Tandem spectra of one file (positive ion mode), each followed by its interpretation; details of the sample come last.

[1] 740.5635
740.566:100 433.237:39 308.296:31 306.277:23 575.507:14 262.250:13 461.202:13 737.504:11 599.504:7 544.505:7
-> Ion formula probably C40H79NNaO9+. This ion alone may not settle the call. RT 10.5 min.

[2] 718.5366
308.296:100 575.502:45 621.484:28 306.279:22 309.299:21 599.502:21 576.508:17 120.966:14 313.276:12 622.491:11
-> Ion formula probably C39H77NO8P+. This scan alone may not settle the call. RT 9.9 min.

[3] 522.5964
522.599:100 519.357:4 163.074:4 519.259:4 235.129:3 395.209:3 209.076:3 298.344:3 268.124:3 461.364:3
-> Ion formula probably C36H76N+. This scan alone may not settle the call. RT 10.6 min.

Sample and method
Source given for the study: food metagenome
Acquired on: maXis
Preparation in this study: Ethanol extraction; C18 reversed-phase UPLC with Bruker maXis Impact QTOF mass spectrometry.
Run details: extract: ethanol; method: C18 RP-UPLC, Bruker maXis Impact QTOF; material: food
Data set: ONR - Human Diet - QTOF
Keywords: food
Repository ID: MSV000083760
